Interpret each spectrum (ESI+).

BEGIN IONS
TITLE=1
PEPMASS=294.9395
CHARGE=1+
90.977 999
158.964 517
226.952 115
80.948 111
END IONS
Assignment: Likely inorganic or metal-containing ion. Observed at 8.1 min.

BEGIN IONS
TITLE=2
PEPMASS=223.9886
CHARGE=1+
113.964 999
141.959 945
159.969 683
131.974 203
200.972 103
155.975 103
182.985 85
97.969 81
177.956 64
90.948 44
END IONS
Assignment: Likely inorganic or metal-containing ion. Observed at 8.1 min.

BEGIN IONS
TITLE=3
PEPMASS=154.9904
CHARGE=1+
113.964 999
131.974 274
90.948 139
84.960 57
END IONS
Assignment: Likely inorganic or metal-containing ion. Observed at 8.1 min.

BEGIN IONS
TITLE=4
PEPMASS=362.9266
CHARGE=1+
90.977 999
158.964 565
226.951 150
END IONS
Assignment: Reads as salt cluster ion (C5H5O10Na6+). Observed at 8.1 min.

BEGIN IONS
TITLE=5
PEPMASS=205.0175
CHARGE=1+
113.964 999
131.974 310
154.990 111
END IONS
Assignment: Likely inorganic or metal-containing ion. Observed at 8.1 min.

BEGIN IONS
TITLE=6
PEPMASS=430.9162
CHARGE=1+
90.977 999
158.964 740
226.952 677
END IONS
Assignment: Reads as salt cluster ion (C6H6O12Na7+). Observed at 8.1 min.

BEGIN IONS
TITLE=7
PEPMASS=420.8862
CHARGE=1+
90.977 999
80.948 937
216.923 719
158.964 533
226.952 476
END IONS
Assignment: Likely inorganic or metal-containing ion. Observed at 8.1 min.

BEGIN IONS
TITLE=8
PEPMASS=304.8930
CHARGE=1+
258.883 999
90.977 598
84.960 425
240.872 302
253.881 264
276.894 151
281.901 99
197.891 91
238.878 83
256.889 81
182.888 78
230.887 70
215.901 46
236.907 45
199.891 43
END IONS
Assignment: Likely inorganic or metal-containing ion. Observed at 8.1 min.

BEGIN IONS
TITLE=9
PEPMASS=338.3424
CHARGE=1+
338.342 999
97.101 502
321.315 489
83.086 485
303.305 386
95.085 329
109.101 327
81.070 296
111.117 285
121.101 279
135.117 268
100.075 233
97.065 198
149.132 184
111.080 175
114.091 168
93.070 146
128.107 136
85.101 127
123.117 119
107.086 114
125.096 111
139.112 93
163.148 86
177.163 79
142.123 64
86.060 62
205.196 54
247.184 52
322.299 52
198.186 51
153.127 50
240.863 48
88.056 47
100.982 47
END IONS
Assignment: C22H44NO+; most likely C22H43NO as [M+H]+. No structure assigned. Likely class: Fatty Acyls. Observed at 7.8 min.
Peaks:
  m/z 81.070 C6H9+
  m/z 83.086 C6H11+
  m/z 85.101 C6H13+
  m/z 86.060 C4H8NO+
  m/z 93.070 C7H9+
  m/z 95.085 C7H11+
  m/z 97.065 C6H9O+
  m/z 97.101 C7H13+
  m/z 100.075 C5H10NO+
  m/z 107.086 C8H11+
  m/z 109.101 C8H13+
  m/z 111.080 C7H11O+
  m/z 111.117 C8H15+
  m/z 114.091 C6H12NO+
  m/z 121.101 C9H13+
  m/z 123.117 C9H15+
  m/z 125.096 C8H13O+
  m/z 128.107 C7H14NO+
  m/z 135.117 C10H15+
  m/z 139.112 C9H15O+
  m/z 142.123 C8H16NO+
  m/z 149.132 C11H17+
  m/z 153.127 C10H17O+
  m/z 163.148 C12H19+
  m/z 177.163 C13H21+
  m/z 198.186 C12H24NO+
  m/z 303.305 C22H39+ (H2O + NH3 lost)
  m/z 321.315 C22H41O+ (NH3 lost)
  m/z 338.342 precursor

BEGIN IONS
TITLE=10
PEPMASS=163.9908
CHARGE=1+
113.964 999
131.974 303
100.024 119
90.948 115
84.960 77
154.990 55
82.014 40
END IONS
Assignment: Likely inorganic or metal-containing ion. Observed at 8.1 min.

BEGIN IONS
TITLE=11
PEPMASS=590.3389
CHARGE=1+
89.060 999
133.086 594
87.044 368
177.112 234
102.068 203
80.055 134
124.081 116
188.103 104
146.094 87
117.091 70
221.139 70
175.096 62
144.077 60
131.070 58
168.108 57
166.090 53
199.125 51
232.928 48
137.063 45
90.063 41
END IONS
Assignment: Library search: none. No confident formula. Observed at 8.1 min.

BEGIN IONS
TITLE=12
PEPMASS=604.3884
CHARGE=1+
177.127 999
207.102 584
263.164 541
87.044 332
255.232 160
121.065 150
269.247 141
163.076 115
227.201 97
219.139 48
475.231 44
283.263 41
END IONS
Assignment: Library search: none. Candidate ion formulas, none certain: C31H58NO8S+ (88% of fragment height). If C31H58NO8S+: fragment formulas: 283.263 C18H35O2+, 269.247 C17H33O2+, 263.164 C16H23O3+, 255.232 C16H31O2+, 227.201 C14H27O2+, 219.139 C14H19O2+, 207.102 C12H15O3+, 177.127 C12H17O+, 163.076 C10H11O2+, 121.065 C8H9O+, 87.044 C4H7O2+. Observed at 7.3 min.

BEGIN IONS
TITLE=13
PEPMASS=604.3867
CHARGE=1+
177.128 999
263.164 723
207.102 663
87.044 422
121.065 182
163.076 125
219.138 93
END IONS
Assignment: [M+NH4]+ of C34H50O8, probably Cc1cc(CCC(=O)OCCOCCOCCOC(=O)CCc2cc(C)c(O)c(C(C)(C)C)c2)cc(C(C)(C)C)c1O. Likely class: Benzene and substituted derivatives. Observed at 7.8 min.
Peaks:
  m/z 87.044 C4H7O2+
  m/z 121.065 C8H9O+
  m/z 163.076 C10H11O2+
  m/z 177.128 C12H17O+ (*Cc1cc(C)c(O)c(C(C)(C)C)c1)
  m/z 207.102 C12H15O3+
  m/z 219.138 C14H19O2+ (*C(=O)CCc1cc(C)c(O)c(C(C)(C)C)c1)
  m/z 263.164 C16H23O3+ (*CCOC(=O)CCc1cc(C)c(O)c(C(C)(C)C)c1)
Possible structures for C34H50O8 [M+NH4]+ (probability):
  Cc1cc(CCC(=O)OCCOCCOCCOC(=O)CCc2cc(C)c(O)c(C(C)(C)C)c2)cc(C(C)(C)C)c1O, p=85%
  none of these, p=15%

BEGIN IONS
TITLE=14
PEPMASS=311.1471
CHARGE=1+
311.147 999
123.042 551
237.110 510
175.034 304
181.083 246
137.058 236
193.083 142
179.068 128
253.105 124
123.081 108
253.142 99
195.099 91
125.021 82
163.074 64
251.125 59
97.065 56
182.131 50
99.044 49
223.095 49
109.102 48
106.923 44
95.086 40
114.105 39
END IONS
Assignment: C14H24NaO6+; most likely C14H24O6 as [M+Na]+. No structure assigned. Observed at 7.8 min.
Peaks:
  m/z 95.086 C7H11+
  m/z 97.065 C6H9O+
  m/z 99.044 C5H7O2+
  m/z 109.102 C8H13+
  m/z 123.042 C5H8NaO2+
  m/z 123.081 C8H11O+
  m/z 125.021 C4H6NaO3+
  m/z 137.058 C6H10NaO2+
  m/z 179.068 C8H12NaO3+
  m/z 181.083 C8H14NaO3+
  m/z 193.083 C9H14NaO3+
  m/z 195.099 C9H16NaO3+
  m/z 223.095 C10H16NaO4+ (C4H8O2 lost)
  m/z 237.110 C11H18NaO4+ (C3H6O2 lost)
  m/z 251.125 C12H20NaO4+ (C2H4O2 lost)
  m/z 253.105 C11H18NaO5+ (C3H6O lost)
  m/z 253.142 C12H22NaO4+ (C2H2O2 lost)
  m/z 311.147 precursor

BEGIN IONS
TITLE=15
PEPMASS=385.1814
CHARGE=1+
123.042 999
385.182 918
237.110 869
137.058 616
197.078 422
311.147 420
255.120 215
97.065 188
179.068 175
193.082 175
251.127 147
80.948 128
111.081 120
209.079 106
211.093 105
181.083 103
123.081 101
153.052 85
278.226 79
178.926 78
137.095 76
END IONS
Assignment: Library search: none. No confident formula. Observed at 7.4 min.

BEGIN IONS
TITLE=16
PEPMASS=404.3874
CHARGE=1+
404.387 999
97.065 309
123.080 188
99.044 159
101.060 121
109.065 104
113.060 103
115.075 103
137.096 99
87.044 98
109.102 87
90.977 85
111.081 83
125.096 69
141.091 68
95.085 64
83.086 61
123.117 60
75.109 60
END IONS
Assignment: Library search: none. No confident formula. Observed at 7.2 min.

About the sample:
Mass spectrometer: Q Exactive
Study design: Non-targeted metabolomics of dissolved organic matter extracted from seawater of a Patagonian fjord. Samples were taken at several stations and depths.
Run type: blank
Study: DOM - Patagonia Fjord
